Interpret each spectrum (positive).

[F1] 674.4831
peak 67.055 / 11 "C5H7+"
peak 81.070 / 19 "C6H9+"
peak 93.070 / 11 "C7H9+"
peak 95.086 / 11 "C7H11+"
peak 107.086 / 17 "C8H11+"
peak 125.096 / 10 "C8H13O+"
peak 133.101 / 16 "C10H13+"
peak 149.133 / 20 "C11H17+"
peak 155.107 / 19 "C9H15O2+"
peak 159.117 / 14 "C12H15+"
peak 173.118 / 31 "C9H17O3+"
peak 177.128 / 10 "C12H17O+"
peak 189.113 / 10 "C9H17O4+"
peak 195.138 / 79 "C12H19O2+"
peak 213.149 / 56 "C12H21O3+"
peak 257.190 / 10 "C18H25O+"
peak 275.201 / 100 "C18H27O2+"
peak 293.211 / 31 "C18H29O3+"
Which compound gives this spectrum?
C36H68NO10+; most likely C36H64O10 as [M+NH4]+. No structure assigned. Retention 525 s.

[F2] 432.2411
peak 67.055 / 16 "C5H7+"
peak 71.086 / 13 "C5H11+"
peak 95.086 / 10 "C7H11+"
peak 99.081 / 9 "C6H11O+"
peak 109.101 / 43 "C8H13+"
peak 119.086 / 8 "C9H11+"
peak 137.096 / 7 "C9H13O+"
peak 139.112 / 100 "C9H15O+"
peak 146.027 / 11 "C5H8NO2S+"
peak 151.112 / 14 "C10H15O+"
peak 155.107 / 61 "C9H15O2+"
peak 165.128 / 15 "C11H17O+"
peak 173.117 / 71 "C9H17O3+"
peak 195.138 / 7 "C12H19O2+"
peak 211.133 / 15 "C12H19O3+"
peak 275.201 / 14 "C18H27O2+"
peak 293.211 / 67 "C18H29O3+"
peak 311.222 / 17 "C18H31O4+"
What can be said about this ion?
Best ion formula, uncertain: C21H38NO6S+. Another ion of the same compound would help confirm this. Retention 526 s.

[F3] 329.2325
peak 67.055 / 27 "C5H7+"
peak 69.070 / 25 "C5H9+"
peak 81.070 / 41 "C6H9+"
peak 85.101 / 30 "C6H13+"
peak 93.070 / 38 "C7H9+"
peak 95.086 / 49 "C7H11+"
peak 107.086 / 24 "C8H11+"
peak 113.096 / 28 "C7H13O+"
peak 121.101 / 86 "C9H13+"
peak 133.101 / 21 "C10H13+"
peak 135.117 / 20 "C10H15+"
peak 139.112 / 60 "C9H15O+"
peak 149.096 / 25 "C10H13O+"
peak 151.112 / 26 "C10H15O+"
peak 167.107 / 41 "C10H15O2+"
peak 203.128 / 32 "C10H19O4+"
peak 275.201 / 35 "C18H27O2+"
peak 293.211 / 100 "C18H29O3+"
Annotation?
Tentatively the lipid FA 18:1;O4 (C18H34O6, [M+H-H2O]+). Retention 529 s.

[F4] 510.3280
peak 67.055 / 9 "C5H7+"
peak 71.086 / 17 "C5H11+"
peak 81.070 / 10 "C6H9+"
peak 85.029 / 11 "C4H5O2+"
peak 95.086 / 7 "C7H11+"
peak 99.081 / 12 "C6H11O+"
peak 123.117 / 9 "C9H15+"
peak 141.127 / 14 "C9H17O+"
peak 151.112 / 8 "C10H15O+"
peak 161.132 / 9 "C12H17+"
peak 163.112 / 6 "C11H15O+"
peak 169.122 / 9 "C10H17O2+"
peak 179.143 / 6 "C12H19O+"
peak 277.216 / 31 "C18H29O2+"
peak 279.233 / 18 "C18H31O2+"
peak 295.227 / 100
peak 297.243 / 6 "C18H33O3+"
peak 313.238 / 34 "C18H33O4+"
Which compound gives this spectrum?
C24H48NO10+; most likely C24H44O10 as [M+NH4]+. No structure assigned. Retention 532 s.

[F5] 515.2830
peak 68.920 / 3
peak 118.056 / 4
peak 335.212 / 4
peak 353.230 / 11 "C18H34NaO5+"
peak 497.273 / 12 "C24H42NaO9+"
peak 515.283 / 100 "C24H44NaO10+ precursor"
What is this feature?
Best ion formula, uncertain: C24H44NaO10+. Retention 532 s.

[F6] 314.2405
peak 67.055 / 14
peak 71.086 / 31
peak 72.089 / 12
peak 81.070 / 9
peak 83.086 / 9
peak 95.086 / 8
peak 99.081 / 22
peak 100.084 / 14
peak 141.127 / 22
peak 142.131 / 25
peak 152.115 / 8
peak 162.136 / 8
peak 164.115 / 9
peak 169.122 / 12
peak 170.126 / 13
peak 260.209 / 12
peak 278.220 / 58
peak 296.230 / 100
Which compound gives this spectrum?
The ion is C18H33O4+. What was isolated is the M+1 isotope of that ion. Retention 533 s.

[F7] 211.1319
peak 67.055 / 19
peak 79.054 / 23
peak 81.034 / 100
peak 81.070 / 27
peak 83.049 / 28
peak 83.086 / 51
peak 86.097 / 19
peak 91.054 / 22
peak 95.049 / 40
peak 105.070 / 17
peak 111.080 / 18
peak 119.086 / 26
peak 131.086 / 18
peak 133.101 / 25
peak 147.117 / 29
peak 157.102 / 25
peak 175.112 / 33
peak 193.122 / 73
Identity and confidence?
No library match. Formula: undetermined. Mass differences fit H2O to 193.122, 2 H2O to 175.112, CH2O2 + H2O to 147.117. By mass alone: 147.117 C11H15+, 133.101 C10H13+, 119.086 C9H11+, 111.080 C7H11O+, 105.070 C8H9+, 95.049 C6H7O+, 91.054 C7H7+, 86.097 C5H12N+, 83.086 C6H11+, 83.049 C5H7O+, 81.070 C6H9+, 81.034 C5H5O+, 79.054 C6H7+, 67.055 C5H7+. Commonly read as 91.054 (benzyl or tropylium), 86.097 (leucine or isoleucine immonium), though other structures fit. Retention 534 s.

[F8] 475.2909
peak 67.055 / 12 "C5H7+"
peak 69.034 / 10 "C4H5O+"
peak 71.086 / 25 "C5H11+"
peak 81.070 / 22 "C6H9+"
peak 85.029 / 25 "C4H5O2+"
peak 95.086 / 12 "C7H11+"
peak 99.081 / 21 "C6H11O+"
peak 109.101 / 9 "C8H13+"
peak 119.086 / 17 "C9H11+"
peak 123.117 / 10 "C9H15+"
peak 141.127 / 20 "C9H17O+"
peak 151.112 / 16 "C10H15O+"
peak 161.133 / 11 "C12H17+"
peak 163.112 / 13 "C11H15O+"
peak 277.217 / 40 "C18H29O2+"
peak 279.232 / 10 "C18H31O2+"
peak 295.227 / 100 "C18H31O3+"
peak 313.238 / 13 "C18H33O4+"
Annotation?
Best ion formula, uncertain: C24H43O9+. Retention 534 s.

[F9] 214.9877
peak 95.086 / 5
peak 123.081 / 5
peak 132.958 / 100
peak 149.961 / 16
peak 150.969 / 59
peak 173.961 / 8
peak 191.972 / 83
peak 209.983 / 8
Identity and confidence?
Reads as inorganic or metal-containing ion. Retention 535 s.

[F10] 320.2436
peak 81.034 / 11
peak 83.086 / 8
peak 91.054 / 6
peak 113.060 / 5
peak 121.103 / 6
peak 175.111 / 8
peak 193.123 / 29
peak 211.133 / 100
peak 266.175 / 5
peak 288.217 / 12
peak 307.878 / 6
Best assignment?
The ion is C16H34NO5+. This scan alone may not settle the call. Much of the strong signal is not assigned to this ion. Retention 536 s.

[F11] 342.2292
peak 55.055 / 17 "C4H7+"
peak 67.055 / 18 "C5H7+"
peak 69.070 / 20 "C5H9+"
peak 79.054 / 42 "C6H7+"
peak 81.070 / 100 "C6H9+"
peak 83.086 / 20 "C6H11+"
peak 91.054 / 17 "C7H7+"
peak 97.101 / 20 "C7H13+"
peak 121.101 / 21 "C9H13+"
peak 125.096 / 16 "C8H13O+"
peak 136.112 / 31 "C9H14N+"
peak 162.128 / 16 "C11H16N+"
peak 172.112 / 17 "C12H14N+"
peak 190.123 / 18
peak 208.134 / 18 "C12H18NO2+"
peak 288.197 / 38 "C18H26NO2+"
peak 306.208 / 68 "C18H28NO3+"
peak 324.218 / 20 "C18H30NO4+"
What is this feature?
Best ion formula, uncertain: C18H32NO5+. Retention 540 s.

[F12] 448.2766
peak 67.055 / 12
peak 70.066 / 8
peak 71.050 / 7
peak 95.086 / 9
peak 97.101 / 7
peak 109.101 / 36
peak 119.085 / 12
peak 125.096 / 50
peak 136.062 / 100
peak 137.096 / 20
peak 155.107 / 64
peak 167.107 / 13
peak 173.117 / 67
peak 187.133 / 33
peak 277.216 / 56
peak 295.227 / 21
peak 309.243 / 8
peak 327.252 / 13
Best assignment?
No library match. Tentative formulas, best first: C19H38N5O7+ (100% of fragment height). By mass alone: 173.117 C9H17O3+, 155.107 C9H15O2+, 137.096 C9H13O+, 136.062 C5H6N5+, 125.096 C8H13O+, 119.085 C9H11+, 109.101 C8H13+, 97.101 C7H13+, 95.086 C7H11+, 71.050 C4H7O+, 70.066 C4H8N+, 67.055 C5H7+. Commonly read as 136.062 (protonated adenine), though other structures fit. Retention 542 s.

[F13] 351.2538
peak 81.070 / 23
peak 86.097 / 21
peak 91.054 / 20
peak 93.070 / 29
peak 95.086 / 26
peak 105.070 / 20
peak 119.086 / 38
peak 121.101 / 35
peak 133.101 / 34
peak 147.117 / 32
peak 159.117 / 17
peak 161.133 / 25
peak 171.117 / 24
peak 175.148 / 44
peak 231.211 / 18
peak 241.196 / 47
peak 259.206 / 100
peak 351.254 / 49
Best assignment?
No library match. Formula: undetermined. By mass alone: 161.133 C12H17+, 159.117 C12H15+, 147.117 C11H15+, 133.101 C10H13+, 121.101 C9H13+, 119.086 C9H11+, 105.070 C8H9+, 95.086 C7H11+, 93.070 C7H9+, 91.054 C7H7+, 86.097 C5H12N+, 81.070 C6H9+. Commonly read as 91.054 (benzyl or tropylium), 86.097 (leucine or isoleucine immonium), though other structures fit. Retention 542 s.

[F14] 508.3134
peak 57.034 / 14 "C3H5O+"
peak 67.055 / 24 "C5H7+"
peak 81.070 / 24 "C6H9+"
peak 93.070 / 13 "C7H9+"
peak 95.086 / 20 "C7H11+"
peak 97.101 / 17 "C7H13+"
peak 109.101 / 69 "C8H13+"
peak 119.086 / 13 "C9H11+"
peak 121.101 / 43 "C9H13+"
peak 125.096 / 35 "C8H13O+"
peak 133.101 / 14 "C10H13+"
peak 139.112 / 72 "C9H15O+"
peak 155.107 / 100 "C9H15O2+"
peak 157.123 / 16 "C9H17O2+"
peak 173.117 / 99 "C9H17O3+"
peak 235.169 / 15 "C15H23O2+"
peak 275.201 / 65 "C18H27O2+"
peak 293.211 / 60
Identity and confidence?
Best ion formula, uncertain: C24H46NO10+. Retention 544 s.

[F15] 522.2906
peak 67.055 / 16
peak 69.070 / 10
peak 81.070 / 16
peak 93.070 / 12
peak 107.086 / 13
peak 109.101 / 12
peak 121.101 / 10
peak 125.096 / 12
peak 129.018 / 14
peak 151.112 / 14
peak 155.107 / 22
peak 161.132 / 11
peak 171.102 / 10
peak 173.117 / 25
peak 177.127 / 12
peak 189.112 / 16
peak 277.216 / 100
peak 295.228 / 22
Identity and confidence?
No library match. Tentative formulas, best first: C24H44NO11+ (100% of fragment height); C28H44NO6S+ (100% of fragment height). Top candidate: [M+NH4]+ of C24H40O11. Assuming C24H44NO11+: peaks explained: 295.228 C18H31O3+, 277.216 C18H29O2+, 189.112 C9H17O4+, 177.127 C12H17O+, 173.117 C9H17O3+, 171.102 C9H15O3+, 161.132 C12H17+, 155.107 C9H15O2+, 151.112 C10H15O+, 129.018 C5H5O4+, 125.096 C8H13O+, 121.101 C9H13+, 109.101 C8H13+, 107.086 C8H11+, 93.070 C7H9+, 81.070 C6H9+, 69.070 C5H9+, 67.055 C5H7+. Retention 545 s.

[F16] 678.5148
peak 67.055 / 11 "C5H7+"
peak 81.070 / 13 "C6H9+"
peak 93.070 / 7 "C7H9+"
peak 95.086 / 6 "C7H11+"
peak 97.101 / 6 "C7H13+"
peak 109.101 / 22 "C8H13+"
peak 125.096 / 9 "C8H13O+"
peak 135.117 / 8 "C10H15+"
peak 149.133 / 14 "C11H17+"
peak 151.112 / 6 "C10H15O+"
peak 155.107 / 66 "C9H15O2+"
peak 159.117 / 6 "C12H15+"
peak 173.117 / 100 "C9H17O3+"
peak 189.112 / 13 "C9H17O4+"
peak 195.138 / 42 "C12H19O2+"
peak 213.149 / 27 "C12H21O3+"
peak 277.216 / 37 "C18H29O2+"
peak 295.227 / 39 "C18H31O3+"
Which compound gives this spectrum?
C36H72NO10+; most likely C36H68O10 as [M+NH4]+. No structure assigned. Retention 548 s.

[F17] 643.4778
peak 67.055 / 29 "C5H7+"
peak 81.070 / 34 "C6H9+"
peak 93.070 / 22 "C7H9+"
peak 95.086 / 19 "C7H11+"
peak 107.086 / 18 "C8H11+"
peak 109.101 / 40 "C8H13+"
peak 133.101 / 20 "C10H13+"
peak 135.117 / 21 "C10H15+"
peak 149.133 / 39 "C11H17+"
peak 151.112 / 20 "C10H15O+"
peak 155.107 / 65 "C9H15O2+"
peak 159.117 / 18 "C12H15+"
peak 173.117 / 69 "C9H17O3+"
peak 189.112 / 17 "C9H17O4+"
peak 195.138 / 92 "C12H19O2+"
peak 213.149 / 39 "C12H21O3+"
peak 277.216 / 100 "C18H29O2+"
peak 295.227 / 72 "C18H31O3+"
Best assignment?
Best ion formula, uncertain: C36H67O9+. Another ion of the same compound would help confirm this. Retention 549 s.

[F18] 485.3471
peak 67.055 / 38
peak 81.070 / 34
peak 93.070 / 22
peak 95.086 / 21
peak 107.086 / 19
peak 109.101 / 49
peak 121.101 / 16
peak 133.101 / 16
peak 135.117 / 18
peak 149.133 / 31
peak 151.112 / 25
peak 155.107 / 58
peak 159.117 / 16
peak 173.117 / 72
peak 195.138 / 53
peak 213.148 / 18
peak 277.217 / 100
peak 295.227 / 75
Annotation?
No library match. Tentative formulas, best first: C27H49O7+ (100% of fragment height). Top candidate: [M+H]+ of C27H48O7. Assuming C27H49O7+: assigned ions: 295.227 C18H31O3+, 277.217 C18H29O2+, 213.148 C12H21O3+, 195.138 C12H19O2+, 173.117 C9H17O3+, 159.117 C12H15+, 155.107 C9H15O2+, 151.112 C10H15O+, 149.133 C11H17+, 135.117 C10H15+, 133.101 C10H13+, 121.101 C9H13+, 109.101 C8H13+, 107.086 C8H11+, 95.086 C7H11+, 93.070 C7H9+, 81.070 C6H9+, 67.055 C5H7+. Retention 550 s.

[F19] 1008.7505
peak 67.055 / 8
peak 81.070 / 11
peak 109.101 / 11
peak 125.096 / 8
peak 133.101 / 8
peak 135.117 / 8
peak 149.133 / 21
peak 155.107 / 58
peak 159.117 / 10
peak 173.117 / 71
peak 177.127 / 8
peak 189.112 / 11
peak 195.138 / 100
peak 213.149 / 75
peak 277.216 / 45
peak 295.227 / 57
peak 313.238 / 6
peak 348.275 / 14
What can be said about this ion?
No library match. Formula: undetermined. By mass alone: 173.117 C9H17O3+, 159.117 C12H15+, 155.107 C9H15O2+, 149.133 C11H17+, 135.117 C10H15+, 133.101 C10H13+, 125.096 C8H13O+, 109.101 C8H13+, 81.070 C6H9+, 67.055 C5H7+. Retention 551 s.

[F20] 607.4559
peak 67.055 / 30 "C5H7+"
peak 71.086 / 23 "C5H11+"
peak 81.070 / 37 "C6H9+"
peak 83.086 / 17 "C6H11+"
peak 93.070 / 27 "C7H9+"
peak 95.086 / 29 "C7H11+"
peak 97.101 / 27 "C7H13+"
peak 99.081 / 18 "C6H11O+"
peak 107.086 / 22 "C8H11+"
peak 109.101 / 24 "C8H13+"
peak 121.101 / 18 "C9H13+"
peak 125.096 / 30 "C8H13O+"
peak 135.117 / 16 "C10H15+"
peak 151.112 / 27 "C10H15O+"
peak 161.133 / 16 "C12H17+"
peak 189.112 / 21 "C9H17O4+"
peak 277.216 / 100 "C18H29O2+"
peak 295.227 / 39 "C18H31O3+"
Which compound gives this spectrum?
Best ion formula, uncertain: C36H63O7+. Another ion of the same compound would help confirm this. Retention 555 s.

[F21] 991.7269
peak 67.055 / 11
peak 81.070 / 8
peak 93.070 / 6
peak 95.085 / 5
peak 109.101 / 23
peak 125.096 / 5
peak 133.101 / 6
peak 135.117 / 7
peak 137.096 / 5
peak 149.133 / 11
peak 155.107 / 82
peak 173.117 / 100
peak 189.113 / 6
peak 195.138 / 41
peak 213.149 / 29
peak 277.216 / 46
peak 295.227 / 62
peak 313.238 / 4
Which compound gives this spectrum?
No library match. Formula: undetermined. By mass alone: 173.117 C9H17O3+, 155.107 C9H15O2+, 149.133 C11H17+, 135.117 C10H15+, 133.101 C10H13+, 109.101 C8H13+, 93.070 C7H9+, 81.070 C6H9+, 67.055 C5H7+. Retention 556 s.

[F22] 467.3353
peak 67.055 / 30 "C5H7+"
peak 69.070 / 20 "C5H9+"
peak 81.070 / 23 "C6H9+"
peak 93.070 / 25 "C7H9+"
peak 95.085 / 20 "C7H11+"
peak 97.102 / 18 "C7H13+"
peak 107.086 / 11 "C8H11+"
peak 109.101 / 27 "C8H13+"
peak 121.102 / 14 "C9H13+"
peak 125.097 / 12 "C8H13O+"
peak 135.117 / 11 "C10H15+"
peak 137.047 / 14
peak 139.112 / 28 "C9H15O+"
peak 147.118 / 16 "C11H15+"
peak 151.113 / 14 "C10H15O+"
peak 189.113 / 13
peak 277.217 / 100 "C18H29O2+"
peak 295.228 / 29 "C18H31O3+"
Which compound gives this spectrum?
Best ion formula, uncertain: C27H47O6+. Retention 558 s.

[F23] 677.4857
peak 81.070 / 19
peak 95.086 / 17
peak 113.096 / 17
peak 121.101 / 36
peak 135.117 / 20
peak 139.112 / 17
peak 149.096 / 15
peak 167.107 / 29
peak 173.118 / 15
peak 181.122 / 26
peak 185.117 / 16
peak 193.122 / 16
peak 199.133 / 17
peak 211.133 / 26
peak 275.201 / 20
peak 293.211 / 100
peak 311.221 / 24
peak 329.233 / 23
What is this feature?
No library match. Tentative formulas, best first: C36H69O11+ (100% of fragment height); C35H70N2O8P+ (100% of fragment height). By mass alone: 173.118 C9H17O3+, 149.096 C10H13O+, 139.112 C9H15O+, 135.117 C10H15+, 121.101 C9H13+, 113.096 C7H13O+, 95.086 C7H11+, 81.070 C6H9+. Retention 561 s.

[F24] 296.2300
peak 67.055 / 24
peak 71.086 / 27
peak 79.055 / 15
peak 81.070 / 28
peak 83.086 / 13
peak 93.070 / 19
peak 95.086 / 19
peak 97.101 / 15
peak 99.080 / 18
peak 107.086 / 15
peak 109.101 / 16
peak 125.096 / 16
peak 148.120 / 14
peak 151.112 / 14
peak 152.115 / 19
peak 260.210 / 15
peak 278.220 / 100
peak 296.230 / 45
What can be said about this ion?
The ion is C18H31O3+. What was isolated is the M+1 isotope of that ion. Retention 563 s.

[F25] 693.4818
peak 67.055 / 15 "C5H7+"
peak 95.086 / 21 "C7H11+"
peak 113.097 / 18 "C7H13O+"
peak 121.101 / 33 "C9H13+"
peak 135.117 / 19 "C10H15+"
peak 139.112 / 17 "C9H15O+"
peak 151.112 / 17 "C10H15O+"
peak 155.107 / 15 "C9H15O2+"
peak 167.107 / 30 "C10H15O2+"
peak 181.123 / 21 "C11H17O2+"
peak 185.118 / 16 "C10H17O3+"
peak 193.123 / 20 "C12H17O2+"
peak 199.134 / 16 "C11H19O3+"
peak 211.132 / 27 "C12H19O3+"
peak 275.200 / 22
peak 293.212 / 100 "C18H29O3+"
peak 311.223 / 34 "C18H31O4+"
peak 329.232 / 22 "C18H33O5+"
Identity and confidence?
Best ion formula, uncertain: C36H69O12+. Retention 564 s.
Chance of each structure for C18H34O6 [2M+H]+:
CCCCCC(O)C(O)C1OC1C(O)CCCCCCCC(=O)O (0.14)
other (0.86)

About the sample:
Organism: Bacteroides thetaiotaomicron
MS platform: Q Exactive
Extract: C18 SPE, methanol-water (1:1)
Time: 0 h
Strain: VPI-5482
Medium: PSB
Treatment: Tomato extract
Method: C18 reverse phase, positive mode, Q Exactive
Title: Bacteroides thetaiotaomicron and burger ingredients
